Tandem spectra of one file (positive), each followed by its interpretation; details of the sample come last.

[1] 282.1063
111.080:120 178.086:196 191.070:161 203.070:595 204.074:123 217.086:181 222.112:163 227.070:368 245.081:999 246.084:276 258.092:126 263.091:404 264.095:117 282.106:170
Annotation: No formula scored well. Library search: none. Elutes at 187 s.

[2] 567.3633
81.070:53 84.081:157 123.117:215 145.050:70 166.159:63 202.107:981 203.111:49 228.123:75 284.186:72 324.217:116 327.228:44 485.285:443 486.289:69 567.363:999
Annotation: Likely formula C30H50N2O8 ([M+H]+, ion C30H51N2O8+). Elutes at 180 s.
Peak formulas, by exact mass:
81.070 = C6H9+
84.081 = C5H10N+
123.117 = C9H15+
145.050 = C6H9O4+
166.159 = C11H20N+
202.107 = C9H16NO4+
228.123 = C11H18NO4+
284.186 = C15H26NO4+
324.217 = C18H30NO4+
327.228 = C17H31N2O4+
485.285 = C24H41N2O8+
567.363 = precursor

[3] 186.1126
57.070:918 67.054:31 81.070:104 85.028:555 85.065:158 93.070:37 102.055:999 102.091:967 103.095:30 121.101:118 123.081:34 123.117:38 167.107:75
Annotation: Likely formula C9H15NO3 ([M+H]+, ion C9H16NO3+). Elutes at 179 s.
Chance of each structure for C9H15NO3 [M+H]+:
CC(=O)CC(=O)NC(=O)CC(C)C (in silico) (0.07)
2-methyl-N-(3-oxobutanoyl)butanamide, CCC(C)C(=O)NC(=O)CC(C)=O (0.06)
N-(3-oxobutanoyl)pentanamide, CCCCC(=O)NC(=O)CC(C)=O (0.04)
none of these (0.83)
Peak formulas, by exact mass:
57.070 = C4H9+
81.070 = C6H9+
85.028 = C4H5O2+
85.065 = C5H9O+
102.055 = C4H8NO2+
102.091 = C5H12NO+

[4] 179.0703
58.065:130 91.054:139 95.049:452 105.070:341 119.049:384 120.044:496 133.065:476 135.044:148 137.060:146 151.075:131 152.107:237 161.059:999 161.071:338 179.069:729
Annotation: Likely formula C10H10O3 ([M+H]+, ion C10H11O3+). Elutes at 179 s.
Peak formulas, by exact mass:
91.054 = C7H7+
95.049 = C6H7O+
105.070 = C8H9+
119.049 = C8H7O+
133.065 = C9H9O+
135.044 = C8H7O2+
137.060 = C8H9O2+
151.075 = C9H11O2+
161.059 = C10H9O2+
179.069 = precursor

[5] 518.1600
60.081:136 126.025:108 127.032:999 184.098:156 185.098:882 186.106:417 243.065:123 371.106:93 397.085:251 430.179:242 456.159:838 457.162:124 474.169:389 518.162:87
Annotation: Small ions: 60.081 C3H10N+. No formula scored well. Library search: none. Elutes at 195 s.

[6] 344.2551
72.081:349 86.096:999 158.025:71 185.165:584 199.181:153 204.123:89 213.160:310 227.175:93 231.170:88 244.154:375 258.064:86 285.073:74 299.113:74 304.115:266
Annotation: Tentatively Val-Leu-Ile, CCC(C)C(NC(=O)C(CC(C)C)NC(=O)C(N)C(C)C)C(=O)O or a related isomer (C17H33N3O4, [M+H]+). Class: Polypeptides. Elutes at 192 s.
Chance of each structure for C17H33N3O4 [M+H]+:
Val-Ile-Ile, CCC(C)C(NC(=O)C(NC(=O)C(N)C(C)C)C(C)CC)C(=O)O (0.06)
Val-Ile-Leu, CCC(C)C(NC(=O)C(N)C(C)C)C(=O)NC(CC(C)C)C(=O)O (0.04)
Val-Leu-Ile, CCC(C)C(NC(=O)C(CC(C)C)NC(=O)C(N)C(C)C)C(=O)O (0.03)
none of these (0.87)
Peak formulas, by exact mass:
72.081 = C4H10N+
86.096 = C5H12N+
185.165 = C10H21N2O+
199.181 = C11H23N2O+
204.123 = C9H18NO4+
213.160 = C11H21N2O2+
227.175 = C12H23N2O2+
231.170 = C11H23N2O3+
244.154 = C12H22NO4+

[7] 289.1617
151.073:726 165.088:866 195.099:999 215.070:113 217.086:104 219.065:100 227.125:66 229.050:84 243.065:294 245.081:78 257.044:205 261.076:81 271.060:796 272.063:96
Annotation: Tentative composition C10H21N6O4+. This scan alone may not settle the call. Elutes at 184 s.

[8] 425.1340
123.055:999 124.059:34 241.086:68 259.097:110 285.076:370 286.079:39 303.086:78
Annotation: Ranked ion formulas (unconfirmed): C22H21N2O7+ 0.88. If right, neutral C22H20N2O7, [M+H]+. If C22H21N2O7+: peaks explained: 303.086 C16H15O6+, 285.076 C16H13O5+, 259.097 C15H15O4+, 241.086 C15H13O3+, 123.055 C6H7N2O+. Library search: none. Elutes at 194 s.

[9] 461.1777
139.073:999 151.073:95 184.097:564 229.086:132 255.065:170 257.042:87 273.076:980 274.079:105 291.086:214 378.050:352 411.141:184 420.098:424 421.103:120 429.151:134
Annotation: Precursor loses CH4O to 429.151. No formula scored well. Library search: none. Elutes at 194 s.

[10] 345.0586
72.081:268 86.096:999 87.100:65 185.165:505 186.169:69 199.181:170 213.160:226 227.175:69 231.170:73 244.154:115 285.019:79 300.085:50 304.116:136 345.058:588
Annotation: Small ions: 86.096 C5H12N+, 72.081 C4H10N+. Commonly read as 86.096 (leucine or isoleucine immonium), though other structures fit. No formula scored well. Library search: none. Elutes at 188 s.

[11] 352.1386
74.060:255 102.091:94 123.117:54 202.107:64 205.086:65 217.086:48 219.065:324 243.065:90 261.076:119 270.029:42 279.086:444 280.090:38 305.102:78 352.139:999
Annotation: Likely formula C17H21NO7 ([M+H]+, ion C17H22NO7+). This scan alone may not settle the call. Elutes at 186 s.
Peak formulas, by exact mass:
74.060 = C3H8NO+
102.091 = C5H12NO+
123.117 = C9H15+
202.107 = C9H16NO4+
205.086 = C12H13O3+
217.086 = C13H13O3+
219.065 = C12H11O4+
243.065 = C14H11O4+
261.076 = C14H13O5+
279.086 = C14H15O6+
305.102 = C16H17O6+
352.139 = precursor

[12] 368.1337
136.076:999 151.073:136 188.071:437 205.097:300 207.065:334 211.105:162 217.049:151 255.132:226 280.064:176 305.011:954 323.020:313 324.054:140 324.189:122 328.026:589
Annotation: Tentative composition C17H22NO8+. This scan alone may not settle the call. Elutes at 178 s.

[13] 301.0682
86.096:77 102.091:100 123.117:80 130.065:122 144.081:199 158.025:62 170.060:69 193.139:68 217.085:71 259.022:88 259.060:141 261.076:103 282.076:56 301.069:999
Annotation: Precursor loses C3H6 to 259.022. Small ions: 130.065 C9H8N+, 102.091 C5H12NO+, 86.096 C5H12N+. Commonly read as 130.065 (indole methylene), 86.096 (leucine or isoleucine immonium), though other structures fit. No formula scored well. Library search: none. Elutes at 194 s.

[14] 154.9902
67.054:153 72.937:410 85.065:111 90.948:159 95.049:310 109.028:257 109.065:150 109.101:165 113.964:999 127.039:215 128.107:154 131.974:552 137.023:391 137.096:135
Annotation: Likely iron adduct ion: FeC4H7N2O+. Elutes at 181 s.

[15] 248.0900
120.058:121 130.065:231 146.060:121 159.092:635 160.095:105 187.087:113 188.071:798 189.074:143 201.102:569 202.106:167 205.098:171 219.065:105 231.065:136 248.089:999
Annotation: Tentative composition C11H15NNaO4+. This scan alone may not settle the call. Elutes at 187 s.

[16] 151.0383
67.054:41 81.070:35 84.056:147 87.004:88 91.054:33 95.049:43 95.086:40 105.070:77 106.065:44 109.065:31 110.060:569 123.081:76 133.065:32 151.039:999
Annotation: Tentative composition C8H7O3+. This spectrum alone may not be enough to confirm it. Elutes at 184 s.

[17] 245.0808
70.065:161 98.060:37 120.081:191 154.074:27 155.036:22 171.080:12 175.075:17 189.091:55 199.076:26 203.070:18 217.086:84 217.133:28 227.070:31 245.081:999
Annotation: Precursor loses H2O to 227.070, CO to 217.086, CH2O2 to 199.076. Small ions: 98.060 C5H8NO+, 70.065 C4H8N+. Commonly read as 70.065 (proline immonium), though other structures fit. No formula scored well. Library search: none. Elutes at 183 s.

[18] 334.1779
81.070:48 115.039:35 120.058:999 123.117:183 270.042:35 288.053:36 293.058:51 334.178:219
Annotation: Likely formula C16H28ClNO4 ([M+H]+, ion C16H29ClNO4+). Elutes at 184 s.
Chance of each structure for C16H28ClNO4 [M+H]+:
CC1(C)CC(OC(=O)CCCC(=O)O)CC(C)(C)N1CCCl (in silico) (0.14)
none of these (0.86)
Peak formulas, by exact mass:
81.070 = C6H9+
120.058 = C5H11ClN+
123.117 = C9H15+
334.178 = precursor

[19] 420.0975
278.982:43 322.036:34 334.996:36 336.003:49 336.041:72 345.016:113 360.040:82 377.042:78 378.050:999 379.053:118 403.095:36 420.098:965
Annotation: Likely iron adduct ion: FeC18H24N2O6+. Elutes at 197 s.

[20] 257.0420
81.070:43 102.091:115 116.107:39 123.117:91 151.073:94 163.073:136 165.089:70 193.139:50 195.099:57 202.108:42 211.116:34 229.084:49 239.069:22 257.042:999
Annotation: Small ions: 102.091 C5H12NO+. No formula scored well. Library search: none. Elutes at 178 s.

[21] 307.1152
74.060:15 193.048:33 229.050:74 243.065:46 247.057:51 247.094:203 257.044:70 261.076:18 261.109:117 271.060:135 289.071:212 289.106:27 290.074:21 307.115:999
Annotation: Likely formula C14H20O6 ([M+Na]+, ion C14H20NaO6+). Elutes at 184 s.

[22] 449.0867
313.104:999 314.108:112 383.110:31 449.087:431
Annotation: [M+Na]+ of C19H22O9S; best candidate, uncertain: Cyclosulfoxicurvularin, CC1CCCC2C(C(=O)c3c(O)cc(O)cc3CC(=O)O1)C(O)(C(=O)O)C[S+]2[O-]. Elutes at 182 s.
Chance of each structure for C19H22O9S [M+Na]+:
Cyclosulfoxicurvularin, CC1CCCC2C(C(=O)c3c(O)cc(O)cc3CC(=O)O1)C(O)(C(=O)O)C[S+]2[O-] (0.68)
CC1CCCC(S(=O)CC(=O)C(=O)O)CC(=O)c2c(O)cc(O)cc2CC(=O)O1 (in silico) (0.03)
none of these (0.29)
Peak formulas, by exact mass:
313.104 = C16H18NaO5+
449.087 = precursor

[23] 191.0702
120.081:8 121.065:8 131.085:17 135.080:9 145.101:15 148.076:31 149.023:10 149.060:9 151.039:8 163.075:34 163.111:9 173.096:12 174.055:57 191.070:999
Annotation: Likely calcium adduct ion: CaC6H14N3Na+. Elutes at 180 s.

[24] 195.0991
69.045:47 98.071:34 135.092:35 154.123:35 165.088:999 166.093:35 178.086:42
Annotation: Tentative composition C7H11N6O+. May be an in-source fragment. Elutes at 183 s.
Peak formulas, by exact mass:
69.045 = C3H5N2+
165.088 = C6H9N6+

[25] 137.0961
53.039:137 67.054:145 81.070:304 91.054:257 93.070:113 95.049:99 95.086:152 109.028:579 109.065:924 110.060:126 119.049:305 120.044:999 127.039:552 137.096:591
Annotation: Ion formula C9H13O+; adduct and structure open. Elutes at 181 s.

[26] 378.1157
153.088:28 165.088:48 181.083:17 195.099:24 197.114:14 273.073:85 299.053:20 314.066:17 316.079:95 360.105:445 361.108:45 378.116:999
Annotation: Tentative composition C16H21NNaO8+. Elutes at 180 s.
Peak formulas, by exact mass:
153.088 = C7H14NaO2+
165.088 = C8H14NaO2+
195.099 = C9H16NaO3+
273.073 = C13H14NaO5+
316.079 = C14H15NNaO6+
360.105 = C16H19NNaO7+
378.116 = precursor

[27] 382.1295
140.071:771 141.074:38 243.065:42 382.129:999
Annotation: Ranked ion formulas (unconfirmed): C21H20NO6+ 0.66. If right, neutral C21H19NO6, [M+H]+. If C21H20NO6+: assigned ions: 243.065 C14H11O4+, 140.071 C7H10NO2+. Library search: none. Elutes at 189 s.

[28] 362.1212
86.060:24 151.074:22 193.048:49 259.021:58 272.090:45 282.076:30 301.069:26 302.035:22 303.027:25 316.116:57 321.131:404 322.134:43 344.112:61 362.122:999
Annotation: Tentative composition C16H21NNaO7+. This scan alone may not settle the call. Elutes at 197 s.

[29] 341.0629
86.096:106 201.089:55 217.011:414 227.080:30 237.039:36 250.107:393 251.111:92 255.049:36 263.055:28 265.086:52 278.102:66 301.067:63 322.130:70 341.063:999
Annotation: Small ions: 86.096 C5H12N+. Commonly read as 86.096 (leucine or isoleucine immonium), though other structures fit. No formula scored well. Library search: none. Elutes at 197 s.

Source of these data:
Organism: Alternaria
Acquired on: Q Exactive
Extract: ethyl acetate
Time: 3 weeks
Method: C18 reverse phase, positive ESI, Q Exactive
Material: fungal culture extract
Project: Chemical and Genetic Fungal Diversity
Keywords: LCMS, ALTERNARIA
